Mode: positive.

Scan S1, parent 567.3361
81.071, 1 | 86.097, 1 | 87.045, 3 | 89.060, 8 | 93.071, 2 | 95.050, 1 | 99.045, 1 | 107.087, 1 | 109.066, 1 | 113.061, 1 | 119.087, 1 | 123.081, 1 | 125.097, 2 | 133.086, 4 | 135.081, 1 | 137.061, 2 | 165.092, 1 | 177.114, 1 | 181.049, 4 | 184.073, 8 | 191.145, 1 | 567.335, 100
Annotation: Low-mass fragments fit 133.086 C6H13O3+, 89.060 C4H9O2+, 87.045 C4H7O2+, 86.097 C5H12N+. Commonly read as 133.086 (polyethylene glycol unit), 89.060 (polyethylene glycol unit), though other structures fit. tR 189 s.

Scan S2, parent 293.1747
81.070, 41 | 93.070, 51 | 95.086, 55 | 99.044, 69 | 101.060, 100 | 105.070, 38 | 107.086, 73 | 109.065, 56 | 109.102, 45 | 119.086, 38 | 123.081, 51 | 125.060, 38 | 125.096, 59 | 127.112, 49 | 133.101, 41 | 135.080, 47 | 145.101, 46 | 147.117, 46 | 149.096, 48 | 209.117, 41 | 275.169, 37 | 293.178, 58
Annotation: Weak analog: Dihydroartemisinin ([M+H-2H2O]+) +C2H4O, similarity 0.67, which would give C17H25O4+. Tentative formulas, best first: C17H25O4+ 0.87. If right, neutral C17H24O4, [M+H]+. If C17H25O4+: assigned ions: 209.117 C12H17O3+, 149.096 C10H13O+, 147.117 C11H15+, 145.101 C11H13+, 133.101 C10H13+, 127.112 C8H15O+, 125.060 C7H9O2+, 119.086 C9H11+, 109.102 C8H13+, 109.065 C7H9O+, 107.086 C8H11+, 105.070 C8H9+, 101.060 C5H9O2+, 99.044 C5H7O2+, 95.086 C7H11+, 93.070 C7H9+, 81.070 C6H9+. Precursor loses C6H10O4 to 147.117. tR 189 s.

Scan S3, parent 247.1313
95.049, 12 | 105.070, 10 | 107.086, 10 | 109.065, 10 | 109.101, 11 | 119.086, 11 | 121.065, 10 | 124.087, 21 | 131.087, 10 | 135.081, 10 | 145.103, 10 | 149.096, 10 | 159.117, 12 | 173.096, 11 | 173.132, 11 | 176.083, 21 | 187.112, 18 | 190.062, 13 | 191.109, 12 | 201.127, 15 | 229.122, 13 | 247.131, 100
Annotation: Ion formula probably C13H20NaO3+. Another ion of the same compound would help confirm this. tR 190 s.

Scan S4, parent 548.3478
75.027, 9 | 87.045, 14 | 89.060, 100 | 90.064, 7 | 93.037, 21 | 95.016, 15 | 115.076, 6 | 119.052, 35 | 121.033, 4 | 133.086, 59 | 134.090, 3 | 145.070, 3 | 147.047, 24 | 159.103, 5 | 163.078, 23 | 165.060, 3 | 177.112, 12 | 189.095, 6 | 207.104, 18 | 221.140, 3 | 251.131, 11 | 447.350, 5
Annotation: Low-mass fragments fit 115.076 C6H11O2+, 89.060 C4H9O2+, 87.045 C4H7O2+. Commonly read as 89.060 (polyethylene glycol unit), though other structures fit. tR 191 s.

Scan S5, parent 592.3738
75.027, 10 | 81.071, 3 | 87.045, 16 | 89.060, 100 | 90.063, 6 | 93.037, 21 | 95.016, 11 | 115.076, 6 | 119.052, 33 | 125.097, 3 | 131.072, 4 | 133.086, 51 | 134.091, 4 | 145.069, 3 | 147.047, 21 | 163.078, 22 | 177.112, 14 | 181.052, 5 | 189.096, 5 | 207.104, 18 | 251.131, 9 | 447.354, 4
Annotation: Low-mass fragments fit 133.086 C6H13O3+, 115.076 C6H11O2+, 89.060 C4H9O2+, 87.045 C4H7O2+. Commonly read as 133.086 (polyethylene glycol unit), 89.060 (polyethylene glycol unit), though other structures fit. tR 194 s.

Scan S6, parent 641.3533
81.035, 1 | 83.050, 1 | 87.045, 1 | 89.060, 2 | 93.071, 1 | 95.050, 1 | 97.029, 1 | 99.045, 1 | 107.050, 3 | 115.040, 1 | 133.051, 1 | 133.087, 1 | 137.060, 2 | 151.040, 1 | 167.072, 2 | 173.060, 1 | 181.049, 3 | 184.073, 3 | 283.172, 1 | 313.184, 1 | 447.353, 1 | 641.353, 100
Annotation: Low-mass fragments fit 107.050 C7H7O+, 89.060 C4H9O2+. Commonly read as 89.060 (polyethylene glycol unit), though other structures fit. tR 197 s.

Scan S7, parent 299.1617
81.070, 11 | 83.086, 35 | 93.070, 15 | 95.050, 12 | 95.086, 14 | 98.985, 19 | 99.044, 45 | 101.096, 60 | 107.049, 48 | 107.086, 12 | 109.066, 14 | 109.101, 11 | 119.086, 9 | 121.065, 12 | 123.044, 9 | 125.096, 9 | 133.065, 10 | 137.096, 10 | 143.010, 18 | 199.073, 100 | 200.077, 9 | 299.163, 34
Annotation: Tentatively Bis(2-butoxyethyl) hydrogen phosphate, CCCCOCCOP(=O)(O)OCCOCCCC (C12H27O6P, [M+H]+). tR 197 s.
Chance of each structure for C12H27O6P [M+H]+: Bis(2-butoxyethyl) hydrogen phosphate, CCCCOCCOP(=O)(O)OCCOCCCC 0.59 | other 0.41
Peak formulas, by exact mass: 299.163 C12H28O6P+ (precursor) | 199.073 C6H16O5P+ (loss of C6H12O) | 143.010 C2H8O5P+ (loss of C10H20O) | 137.096 C9H13O+ (loss of C3H15O5P) | 133.065 C9H9O+ (loss of C3H19O5P) | 123.044 C7H7O2+ (loss of C5H21O4P) | 121.065 C8H9O+ (loss of C4H19O5P) | 119.086 C9H11+ (loss of C3H17O6P) | 109.101 C8H13+ (loss of C4H15O6P) | 107.086 C8H11+ (loss of C4H17O6P) | 107.049 C7H7O+ (loss of C5H21O5P) | 101.096 C6H13O+ (loss of C6H15O5P) | 99.044 C5H7O2+ | 98.985 H4O4P+ | 95.086 C7H11+ | 95.050 C6H7O+ | 93.070 C7H9+ | 83.086 C6H11+ | 81.070 C6H9+

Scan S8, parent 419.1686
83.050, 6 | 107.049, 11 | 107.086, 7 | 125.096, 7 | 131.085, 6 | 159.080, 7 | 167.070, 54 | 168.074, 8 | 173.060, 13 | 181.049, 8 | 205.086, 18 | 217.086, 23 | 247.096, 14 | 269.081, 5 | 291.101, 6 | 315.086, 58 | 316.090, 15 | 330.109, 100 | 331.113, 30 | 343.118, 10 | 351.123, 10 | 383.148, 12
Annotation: Tentatively syringaresinol, COc1cc(C2OCC3C(c4cc(OC)c(O)c(OC)c4)OCC23)cc(OC)c1O (C22H26O8, [M+H]+). tR 198 s.
Chance of each structure for C22H26O8 [M+H]+: syringaresinol, COc1cc(C2OCC3C(c4cc(OC)c(O)c(OC)c4)OCC23)cc(OC)c1O 0.57 | COc1cc(O)cc(OC)c1C1OCC2C(c3c(OC)cc(O)cc3OC)OCC12 0.03 | other 0.40
Peak formulas, by exact mass: 383.148 C22H23O6+ (loss of 2 H2O) | 351.123 C21H19O5+ (loss of CH8O3) | 343.118 C19H19O6+ (loss of C3H8O2) | 330.109 C18H18O6+• | 315.086 C17H15O6+ (loss of C5H12O2) | 291.101 C19H15O3+ (loss of C3H12O5) | 269.081 C16H13O4+ (loss of C6H14O4) | 247.096 C14H15O4+ (loss of C8H12O4) | 217.086 C13H13O3+ | 205.086 C12H13O3+ | 181.049 C9H9O4+ | 173.060 C11H9O2+ | 167.070 C9H11O3+ | 159.080 C11H11O+ | 131.085 C10H11+ | 107.086 C8H11+ | 107.049 C7H7O+ | 83.050 C5H7O+

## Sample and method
Listed for the study as a whole: Homo sapiens, environmental samples
Mass spectrometer: Orbitrap (Q-Exactive)
Preparation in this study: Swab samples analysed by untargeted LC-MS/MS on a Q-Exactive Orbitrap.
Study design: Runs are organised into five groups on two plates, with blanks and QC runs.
Material: swab
MassIVE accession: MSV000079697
